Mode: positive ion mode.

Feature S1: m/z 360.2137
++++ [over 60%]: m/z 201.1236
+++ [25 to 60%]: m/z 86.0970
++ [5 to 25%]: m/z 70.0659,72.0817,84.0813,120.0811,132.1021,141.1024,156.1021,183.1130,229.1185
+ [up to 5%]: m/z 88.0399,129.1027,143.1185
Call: [M+H]+ of C16H29N3O6; a weak lead is Leu-Asp-Ile, CCC(C)C(NC(=O)C(CC(=O)O)NC(=O)C(N)CC(C)C)C(=O)O or something close to it. tR 2.6 min.
Possible structures for C16H29N3O6 [M+H]+ (probability): 0.11 Ile-Asp-Ile, CCC(C)C(N)C(=O)NC(CC(=O)O)C(=O)NC(C(=O)O)C(C)CC; 0.08 Leu-Asp-Leu, CC(C)CC(N)C(=O)NC(CC(=O)O)C(=O)NC(CC(C)C)C(=O)O; 0.07 Leu-Asp-Ile, CCC(C)C(NC(=O)C(CC(=O)O)NC(=O)C(N)CC(C)C)C(=O)O; 0.06 Ile-Asp-Leu, CCC(C)C(N)C(=O)NC(CC(=O)O)C(=O)NC(CC(C)C)C(=O)O; 0.68 something else
Peak formulas, by exact mass: 70.0659 = C4H8N+; 72.0817 = C4H10N+; 84.0813 = C5H10N+; 86.0970 = C5H12N+; 88.0399 = C3H6NO2+; 120.0811 = C8H10N+; 129.1027 = C6H13N2O+; 132.1021 = C6H14NO2+; 141.1024 = C7H13N2O+; 156.1021 = C8H14NO2+; 183.1130 = C9H15N2O2+; 201.1236 = C9H17N2O3+; 229.1185 = C10H17N2O4+

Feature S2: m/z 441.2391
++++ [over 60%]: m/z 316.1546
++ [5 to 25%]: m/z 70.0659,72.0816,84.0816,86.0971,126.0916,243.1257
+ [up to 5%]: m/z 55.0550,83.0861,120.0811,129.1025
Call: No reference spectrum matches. Ranked ion formulas (unconfirmed): C25H33N2O5+ (65% of fragment height). By mass alone: 126.0916 C7H12NO+, 86.0971 C5H12N+. tR 2.6 min.

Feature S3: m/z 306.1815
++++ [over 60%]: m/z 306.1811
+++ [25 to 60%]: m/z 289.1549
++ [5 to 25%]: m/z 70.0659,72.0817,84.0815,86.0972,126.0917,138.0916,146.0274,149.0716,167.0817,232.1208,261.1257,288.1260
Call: Best ion formula, uncertain: C16H24N3O3+. A better scan would help confirm this. tR 2.6 min.
Peak formulas, by exact mass: 70.0659 = C4H8N+; 72.0817 = C4H10N+; 84.0815 = C5H10N+; 86.0972 = C5H12N+; 126.0917 = C7H12NO+; 138.0916 = C8H12NO+; 149.0716 = C8H9N2O+; 167.0817 = C8H11N2O2+; 232.1208 = C13H16N2O2+•; 289.1549 = C16H21N2O3+ (NH3 lost); 306.1811 = precursor

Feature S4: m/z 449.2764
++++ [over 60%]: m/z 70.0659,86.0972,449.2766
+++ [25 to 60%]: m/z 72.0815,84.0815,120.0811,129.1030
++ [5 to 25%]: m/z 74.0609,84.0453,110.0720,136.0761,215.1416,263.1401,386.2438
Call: Best ion formula, uncertain: C23H37N4O5+. The call may need more than this one scan. tR 2.7 min.
Peak formulas, by exact mass: 70.0659 = C4H8N+; 72.0815 = C4H10N+; 74.0609 = C3H8NO+; 84.0453 = C4H6NO+; 84.0815 = C5H10N+; 86.0972 = C5H12N+; 110.0720 = C5H8N3+; 120.0811 = C8H10N+; 129.1030 = C6H13N2O+; 136.0761 = C8H10NO+; 215.1416 = C13H17N3+•; 263.1401 = C14H19N2O3+; 386.2438 = C22H32N3O3+ (CH5NO2 lost); 449.2766 = precursor

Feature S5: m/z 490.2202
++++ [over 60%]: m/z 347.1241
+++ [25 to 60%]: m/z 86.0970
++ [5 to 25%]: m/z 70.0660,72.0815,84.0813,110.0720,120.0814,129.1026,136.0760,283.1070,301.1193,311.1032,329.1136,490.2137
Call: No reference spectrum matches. No formula scored well. By mass alone: 136.0760 C8H10NO+, 129.1026 C6H13N2O+, 120.0814 C8H10N+, 86.0970 C5H12N+, 84.0813 C5H10N+, 72.0815 C4H10N+. tR 2.7 min.

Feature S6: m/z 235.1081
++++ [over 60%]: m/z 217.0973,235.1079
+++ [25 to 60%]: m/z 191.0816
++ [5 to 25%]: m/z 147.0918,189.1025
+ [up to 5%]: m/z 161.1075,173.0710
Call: Tentatively 4-(2-hydroxyethyl)-6,7-dimethyl-1H-quinoxaline-2,3-dione, Cc1cc2[nH]c(=O)c(=O)n(CCO)c2cc1C (C12H14N2O3, [M+H]+). tR 2.7 min.
Possible structures for C12H14N2O3 [M+H]+ (probability): 0.56 4-(2-hydroxyethyl)-6,7-dimethyl-1H-quinoxaline-2,3-dione, Cc1cc2[nH]c(=O)c(=O)n(CCO)c2cc1C; 0.44 something else
Peak formulas, by exact mass: 147.0918 = C9H11N2+ (C3H4O3 lost); 161.1075 = C10H13N2+ (C2H2O3 lost); 173.0710 = C10H9N2O+ (C2H6O2 lost); 189.1025 = C11H13N2O+ (CH2O2 lost); 191.0816 = C10H11N2O2+ (C2H4O lost); 217.0973 = C12H13N2O2+ (H2O lost); 235.1079 = precursor

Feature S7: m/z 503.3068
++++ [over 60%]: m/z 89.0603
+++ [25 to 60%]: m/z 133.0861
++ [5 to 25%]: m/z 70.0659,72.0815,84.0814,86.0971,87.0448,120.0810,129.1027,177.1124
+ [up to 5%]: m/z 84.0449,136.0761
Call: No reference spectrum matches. Ranked ion formulas (unconfirmed): C23H43N4O8+ (95% of fragment height). By mass alone: 133.0861 C6H13O3+, 129.1027 C6H13N2O+, 120.0810 C8H10N+, 89.0603 C4H9O2+, 87.0448 C4H7O2+, 86.0971 C5H12N+, 84.0814 C5H10N+, 72.0815 C4H10N+, 70.0659 C4H8N+. tR 2.7 min.

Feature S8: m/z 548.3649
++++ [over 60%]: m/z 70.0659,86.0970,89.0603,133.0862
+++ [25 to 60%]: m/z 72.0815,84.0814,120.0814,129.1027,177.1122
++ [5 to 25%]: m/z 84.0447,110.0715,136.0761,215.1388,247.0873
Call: The ion is C24H54NO12+. Likely class: Organooxygen compounds. A better scan would help confirm this. tR 2.7 min.
Peak formulas, by exact mass: 89.0603 = C4H9O2+; 133.0862 = C6H13O3+; 177.1122 = C8H17O4+

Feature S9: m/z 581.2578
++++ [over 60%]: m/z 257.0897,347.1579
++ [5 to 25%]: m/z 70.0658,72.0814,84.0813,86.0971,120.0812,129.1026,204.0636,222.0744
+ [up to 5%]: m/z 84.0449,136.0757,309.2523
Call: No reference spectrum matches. No formula scored well. By mass alone: 129.1026 C6H13N2O+, 120.0812 C8H10N+, 86.0971 C5H12N+, 84.0813 C5H10N+, 72.0814 C4H10N+, 70.0658 C4H8N+. tR 2.7 min.

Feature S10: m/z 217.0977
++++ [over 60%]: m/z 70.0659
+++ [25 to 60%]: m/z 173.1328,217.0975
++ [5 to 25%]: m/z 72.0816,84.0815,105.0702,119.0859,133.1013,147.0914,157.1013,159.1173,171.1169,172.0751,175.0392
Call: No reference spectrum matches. Ranked ion formulas (unconfirmed): C12H13N2O2+ (51% of fragment height). By mass alone: 133.1013 C10H13+, 119.0859 C9H11+, 105.0702 C8H9+, 84.0815 C5H10N+, 70.0659 C4H8N+. tR 2.7 min.

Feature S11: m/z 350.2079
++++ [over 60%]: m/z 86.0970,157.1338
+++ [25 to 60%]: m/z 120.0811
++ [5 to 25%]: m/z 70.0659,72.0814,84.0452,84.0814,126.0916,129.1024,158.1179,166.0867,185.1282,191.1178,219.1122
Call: C18H28N3O4+; most likely C18H27N3O4 as [M+H]+. No structure assigned. Likely class: Polypeptides. tR 2.7 min.
Possible structures for C18H27N3O4 [M+H]+ (probability): 0.08 Ala-Ile-Phe, CCC(C)C(NC(=O)C(C)N)C(=O)NC(Cc1ccccc1)C(=O)O; 0.05 Leu-Ala-Phe, CC(C)CC(N)C(=O)NC(C)C(=O)NC(Cc1ccccc1)C(=O)O; 0.87 something else
Peak formulas, by exact mass: 70.0659 = C4H8N+; 72.0814 = C4H10N+; 84.0452 = C4H6NO+; 84.0814 = C5H10N+; 86.0970 = C5H12N+; 120.0811 = C8H10N+; 126.0916 = C7H12NO+; 129.1024 = C6H13N2O+; 157.1338 = C8H17N2O+; 158.1179 = C8H16NO2+; 166.0867 = C9H12NO2+; 185.1282 = C9H17N2O2+; 191.1178 = C11H15N2O+

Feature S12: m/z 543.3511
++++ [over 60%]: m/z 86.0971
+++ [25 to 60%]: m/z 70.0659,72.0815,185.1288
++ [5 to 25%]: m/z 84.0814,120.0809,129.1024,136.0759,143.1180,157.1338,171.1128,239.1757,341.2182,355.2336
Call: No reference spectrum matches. No formula scored well. By mass alone: 157.1338 C8H17N2O+, 143.1180 C7H15N2O+, 136.0759 C8H10NO+, 129.1024 C6H13N2O+, 120.0809 C8H10N+, 86.0971 C5H12N+, 84.0814 C5H10N+, 72.0815 C4H10N+. tR 2.7 min.

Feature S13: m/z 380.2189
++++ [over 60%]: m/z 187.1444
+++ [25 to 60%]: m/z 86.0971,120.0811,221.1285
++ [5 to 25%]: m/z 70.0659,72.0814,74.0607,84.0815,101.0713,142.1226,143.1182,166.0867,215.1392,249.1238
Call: C19H30N3O5+; most likely C19H29N3O5 as [M+H]+. No structure assigned. Likely class: Polypeptides. tR 2.7 min.
Possible structures for C19H29N3O5 [M+H]+ (probability): 0.16 Thr-Phe-Ile, CCC(C)C(NC(=O)C(Cc1ccccc1)NC(=O)C(N)C(C)O)C(=O)O; 0.05 Thr-Phe-Leu, CC(C)CC(NC(=O)C(Cc1ccccc1)NC(=O)C(N)C(C)O)C(=O)O; 0.79 something else
Peak formulas, by exact mass: 70.0659 = C4H8N+; 72.0814 = C4H10N+; 74.0607 = C3H8NO+; 84.0815 = C5H10N+; 86.0971 = C5H12N+; 101.0713 = C4H9N2O+; 120.0811 = C8H10N+; 142.1226 = C8H16NO+; 143.1182 = C7H15N2O+; 166.0867 = C9H12NO2+; 187.1444 = C9H19N2O2+; 215.1392 = C10H19N2O3+; 221.1285 = C12H17N2O2+; 249.1238 = C13H17N2O3+

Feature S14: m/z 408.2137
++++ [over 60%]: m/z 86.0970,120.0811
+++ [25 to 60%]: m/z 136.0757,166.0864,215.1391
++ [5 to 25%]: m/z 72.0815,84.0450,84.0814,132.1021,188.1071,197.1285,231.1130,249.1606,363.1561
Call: [M+H]+ of C20H29N3O6; a weak lead is Glu-Ile-Phe, CCC(C)C(NC(=O)C(N)CCC(=O)O)C(=O)NC(Cc1ccccc1)C(=O)O or something close to it. Likely class: Polypeptides. tR 2.7 min.
Possible structures for C20H29N3O6 [M+H]+ (probability): 0.14 Glu-Ile-Phe, CCC(C)C(NC(=O)C(N)CCC(=O)O)C(=O)NC(Cc1ccccc1)C(=O)O; 0.03 Glu-Leu-Phe, CC(C)CC(NC(=O)C(N)CCC(=O)O)C(=O)NC(Cc1ccccc1)C(=O)O; 0.83 something else
Peak formulas, by exact mass: 72.0815 = C4H10N+; 84.0450 = C4H6NO+; 84.0814 = C5H10N+; 86.0970 = C5H12N+; 120.0811 = C8H10N+; 132.1021 = C6H14NO2+; 136.0757 = C8H10NO+; 166.0864 = C9H12NO2+; 188.1071 = C12H14NO+; 197.1285 = C10H17N2O2+; 215.1391 = C10H19N2O3+; 231.1130 = C13H15N2O2+; 249.1606 = C14H21N2O2+; 363.1561 = C18H23N2O6+ (C2H7N lost)

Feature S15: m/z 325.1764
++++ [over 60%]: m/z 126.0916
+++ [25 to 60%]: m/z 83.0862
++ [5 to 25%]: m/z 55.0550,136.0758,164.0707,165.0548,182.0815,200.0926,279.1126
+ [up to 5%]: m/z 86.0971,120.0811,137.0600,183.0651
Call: Best ion formula, uncertain: C16H25N2O5+. tR 2.7 min.
Peak formulas, by exact mass: 55.0550 = C4H7+; 83.0862 = C6H11+; 86.0971 = C5H12N+; 120.0811 = C8H10N+; 126.0916 = C7H12NO+; 136.0758 = C8H10NO+; 164.0707 = C9H10NO2+; 165.0548 = C9H9O3+; 182.0815 = C9H12NO3+; 200.0926 = C9H14NO4+

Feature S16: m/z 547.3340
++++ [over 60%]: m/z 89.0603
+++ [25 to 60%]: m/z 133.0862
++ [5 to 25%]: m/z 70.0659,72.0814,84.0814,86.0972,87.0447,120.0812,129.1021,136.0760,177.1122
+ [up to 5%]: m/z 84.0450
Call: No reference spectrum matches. No formula scored well. By mass alone: 136.0760 C8H10NO+, 133.0862 C6H13O3+, 120.0812 C8H10N+, 89.0603 C4H9O2+, 87.0447 C4H7O2+, 86.0972 C5H12N+, 84.0814 C5H10N+, 72.0814 C4H10N+, 70.0659 C4H8N+. tR 2.7 min.

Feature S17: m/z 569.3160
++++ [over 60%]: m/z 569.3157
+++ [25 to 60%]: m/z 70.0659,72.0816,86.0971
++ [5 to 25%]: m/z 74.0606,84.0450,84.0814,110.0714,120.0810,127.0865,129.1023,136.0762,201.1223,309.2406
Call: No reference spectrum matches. No formula scored well. By mass alone: 136.0762 C8H10NO+, 129.1023 C6H13N2O+, 127.0865 C6H11N2O+, 120.0810 C8H10N+, 110.0714 C5H8N3+, 86.0971 C5H12N+, 84.0814 C5H10N+, 84.0450 C4H6NO+, 74.0606 C3H8NO+. tR 2.7 min.

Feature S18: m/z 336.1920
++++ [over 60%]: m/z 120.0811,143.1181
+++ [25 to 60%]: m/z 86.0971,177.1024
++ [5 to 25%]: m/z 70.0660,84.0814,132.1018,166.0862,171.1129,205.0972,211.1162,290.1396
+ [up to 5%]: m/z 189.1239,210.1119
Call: [M+H]+ of C17H25N3O4; a weak lead is Gly-Leu-Phe, CC(C)CC(NC(=O)CN)C(=O)NC(Cc1ccccc1)C(=O)O or something close to it. tR 2.7 min.
Possible structures for C17H25N3O4 [M+H]+ (probability): 0.29 Gly-Leu-Phe, CC(C)CC(NC(=O)CN)C(=O)NC(Cc1ccccc1)C(=O)O; 0.05 Gly-Phe-Leu, CC(C)CC(NC(=O)C(Cc1ccccc1)NC(=O)CN)C(=O)O; 0.05 Gly-Phe-Ile, CCC(C)C(NC(=O)C(Cc1ccccc1)NC(=O)CN)C(=O)O; 0.05 Gly-Ile-Phe, CCC(C)C(NC(=O)CN)C(=O)NC(Cc1ccccc1)C(=O)O; 0.56 something else
Peak formulas, by exact mass: 70.0660 = C4H8N+; 84.0814 = C5H10N+; 86.0971 = C5H12N+; 120.0811 = C8H10N+; 132.1018 = C6H14NO2+; 143.1181 = C7H15N2O+; 166.0862 = C9H12NO2+; 171.1129 = C8H15N2O2+; 177.1024 = C10H13N2O+; 205.0972 = C11H13N2O2+; 290.1396 = C16H20NO4+ (CH6N2 lost)

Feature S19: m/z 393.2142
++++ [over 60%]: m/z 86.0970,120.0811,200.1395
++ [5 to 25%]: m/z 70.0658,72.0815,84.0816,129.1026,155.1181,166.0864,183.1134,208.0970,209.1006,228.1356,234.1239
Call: [M+H]+ of C19H28N4O5; a weak lead is Asn-Ile-Phe, CCC(C)C(NC(=O)C(N)CC(N)=O)C(=O)NC(Cc1ccccc1)C(=O)O or something close to it. Likely class: Polypeptides. tR 2.8 min.
Possible structures for C19H28N4O5 [M+H]+ (probability): 0.09 Asn-Ile-Phe, CCC(C)C(NC(=O)C(N)CC(N)=O)C(=O)NC(Cc1ccccc1)C(=O)O; 0.08 Asn-Leu-Phe, CC(C)CC(NC(=O)C(N)CC(N)=O)C(=O)NC(Cc1ccccc1)C(=O)O; 0.83 something else
Peak formulas, by exact mass: 70.0658 = C4H8N+; 72.0815 = C4H10N+; 84.0816 = C5H10N+; 86.0970 = C5H12N+; 120.0811 = C8H10N+; 129.1026 = C6H13N2O+; 155.1181 = C8H15N2O+; 166.0864 = C9H12NO2+; 183.1134 = C9H15N2O2+; 200.1395 = C9H18N3O2+; 208.0970 = C11H14NO3+; 228.1356 = C10H18N3O3+; 234.1239 = C12H16N3O2+

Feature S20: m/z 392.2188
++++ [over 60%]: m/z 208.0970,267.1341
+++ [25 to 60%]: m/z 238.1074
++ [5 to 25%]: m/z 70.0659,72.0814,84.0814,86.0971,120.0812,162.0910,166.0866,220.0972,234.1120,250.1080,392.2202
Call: Best ion formula, uncertain: C20H30N3O5+. A better scan would help confirm this. tR 2.8 min.
Peak formulas, by exact mass: 70.0659 = C4H8N+; 72.0814 = C4H10N+; 84.0814 = C5H10N+; 86.0971 = C5H12N+; 120.0812 = C8H10N+; 162.0910 = C10H12NO+; 166.0866 = C9H12NO2+; 208.0970 = C11H14NO3+; 220.0972 = C12H14NO3+; 234.1120 = C13H16NO3+; 238.1074 = C12H16NO4+; 250.1080 = C13H16NO4+; 267.1341 = C13H19N2O4+; 392.2202 = precursor

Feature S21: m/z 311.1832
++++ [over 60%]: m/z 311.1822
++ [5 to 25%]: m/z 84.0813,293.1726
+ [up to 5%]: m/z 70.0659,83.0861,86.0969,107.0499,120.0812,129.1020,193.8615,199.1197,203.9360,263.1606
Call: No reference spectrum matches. No formula scored well. Neutral losses: H2O to 293.1726. By mass alone: 120.0812 C8H10N+, 107.0499 C7H7O+, 86.0969 C5H12N+, 84.0813 C5H10N+, 83.0861 C6H11+, 70.0659 C4H8N+. tR 2.8 min.

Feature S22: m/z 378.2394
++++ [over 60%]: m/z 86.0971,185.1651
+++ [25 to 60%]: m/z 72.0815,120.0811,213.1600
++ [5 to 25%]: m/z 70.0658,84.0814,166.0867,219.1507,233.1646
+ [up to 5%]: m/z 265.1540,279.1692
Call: [M+H]+ of C20H31N3O4; a weak lead is Val-Ile-Phe, CCC(C)C(NC(=O)C(N)C(C)C)C(=O)NC(Cc1ccccc1)C(=O)O or something close to it. Likely class: Polypeptides. tR 2.8 min.
Possible structures for C20H31N3O4 [M+H]+ (probability): 0.19 Val-Leu-Phe, CC(C)CC(NC(=O)C(N)C(C)C)C(=O)NC(Cc1ccccc1)C(=O)O; 0.08 Val-Ile-Phe, CCC(C)C(NC(=O)C(N)C(C)C)C(=O)NC(Cc1ccccc1)C(=O)O; 0.73 something else
Peak formulas, by exact mass: 70.0658 = C4H8N+; 72.0815 = C4H10N+; 84.0814 = C5H10N+; 86.0971 = C5H12N+; 120.0811 = C8H10N+; 166.0867 = C9H12NO2+; 185.1651 = C10H21N2O+; 213.1600 = C11H21N2O2+; 233.1646 = C14H21N2O+

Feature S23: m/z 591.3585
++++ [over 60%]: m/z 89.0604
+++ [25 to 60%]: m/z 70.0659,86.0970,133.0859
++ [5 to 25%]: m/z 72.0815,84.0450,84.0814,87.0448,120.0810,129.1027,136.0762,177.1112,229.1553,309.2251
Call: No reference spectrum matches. No formula scored well. By mass alone: 136.0762 C8H10NO+, 133.0859 C6H13O3+, 129.1027 C6H13N2O+, 120.0810 C8H10N+, 89.0604 C4H9O2+, 87.0448 C4H7O2+, 86.0970 C5H12N+, 84.0814 C5H10N+, 84.0450 C4H6NO+, 72.0815 C4H10N+. tR 2.8 min.

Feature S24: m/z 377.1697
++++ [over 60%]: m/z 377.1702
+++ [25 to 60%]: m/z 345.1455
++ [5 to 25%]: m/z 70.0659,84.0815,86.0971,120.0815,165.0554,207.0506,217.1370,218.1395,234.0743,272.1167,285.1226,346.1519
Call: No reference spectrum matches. No formula scored well. Neutral losses: CH4O to 345.1455. By mass alone: 120.0815 C8H10N+, 86.0971 C5H12N+, 84.0815 C5H10N+. tR 2.8 min.

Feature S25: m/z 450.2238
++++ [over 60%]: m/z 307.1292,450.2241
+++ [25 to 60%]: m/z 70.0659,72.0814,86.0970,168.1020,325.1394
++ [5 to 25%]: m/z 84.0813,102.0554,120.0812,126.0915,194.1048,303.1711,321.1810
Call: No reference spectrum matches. Ranked ion formulas (unconfirmed): C22H32N3O7+ (96% of fragment height). The first would be C22H31N3O7 as [M+H]+. Assuming C22H32N3O7+: fragment formulas: 325.1394 C15H21N2O6+, 321.1810 C17H25N2O4+, 307.1292 C15H19N2O5+, 303.1711 C17H23N2O3+, 168.1020 C9H14NO2+, 126.0915 C7H12NO+, 120.0812 C8H10N+, 102.0554 C4H8NO2+, 86.0970 C5H12N+, 84.0813 C5H10N+, 72.0814 C4H10N+, 70.0659 C4H8N+. Neutral losses: C5H7NO3 to 321.1810. tR 2.8 min.

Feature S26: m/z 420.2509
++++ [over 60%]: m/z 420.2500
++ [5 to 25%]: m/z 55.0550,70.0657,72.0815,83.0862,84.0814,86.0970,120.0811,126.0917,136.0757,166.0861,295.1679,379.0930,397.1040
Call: Best ion formula, uncertain: C22H34N3O5+. A better scan would help confirm this. tR 2.9 min.
Peak formulas, by exact mass: 55.0550 = C4H7+; 70.0657 = C4H8N+; 72.0815 = C4H10N+; 83.0862 = C6H11+; 84.0814 = C5H10N+; 86.0970 = C5H12N+; 120.0811 = C8H10N+; 126.0917 = C7H12NO+; 136.0757 = C8H10NO+; 166.0861 = C9H12NO2+; 420.2500 = precursor

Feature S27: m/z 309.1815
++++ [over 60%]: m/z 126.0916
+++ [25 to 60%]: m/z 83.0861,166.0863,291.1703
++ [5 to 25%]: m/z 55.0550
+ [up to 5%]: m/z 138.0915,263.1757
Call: The ion is C16H25N2O4+. A better scan would help confirm this. tR 2.9 min.
Peak formulas, by exact mass: 55.0550 = C4H7+; 83.0861 = C6H11+; 126.0916 = C7H12NO+; 166.0863 = C9H12NO2+; 291.1703 = C16H23N2O3+ (H2O lost)

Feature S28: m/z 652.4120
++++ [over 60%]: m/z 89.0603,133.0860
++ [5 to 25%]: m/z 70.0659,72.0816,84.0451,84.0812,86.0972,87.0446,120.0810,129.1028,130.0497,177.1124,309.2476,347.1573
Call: Best ion formula, uncertain: C28H62NO15+. Likely class: Organooxygen compounds. tR 2.9 min.
Peak formulas, by exact mass: 87.0446 = C4H7O2+; 89.0603 = C4H9O2+; 133.0860 = C6H13O3+; 177.1124 = C8H17O4+

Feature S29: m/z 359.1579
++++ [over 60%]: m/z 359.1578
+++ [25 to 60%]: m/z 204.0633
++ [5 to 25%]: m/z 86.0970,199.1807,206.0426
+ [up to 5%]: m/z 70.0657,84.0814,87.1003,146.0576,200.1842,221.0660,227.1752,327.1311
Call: C17H24N2NaO5+; most likely C17H24N2O5 as [M+Na]+. No structure assigned. tR 2.9 min.
Peak formulas, by exact mass: 84.0814 = C5H10N+; 86.0970 = C5H12N+; 146.0576 = C7H9NNaO+; 204.0633 = C9H11NNaO3+; 206.0426 = C8H9NNaO4+; 327.1311 = C16H20N2NaO4+ (CH4O lost); 359.1578 = precursor

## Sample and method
Organism or sample type: Homo sapiens
Mass spectrometer: Q Exactive
Sample: clinical group: rheumatoid arthritis; extract: methanol-water (1:1); treatment: anti-inflammatory diet; material: feces; method: C18 reverse phase, ESI positive, Q Exactive; time: visit T2
Title: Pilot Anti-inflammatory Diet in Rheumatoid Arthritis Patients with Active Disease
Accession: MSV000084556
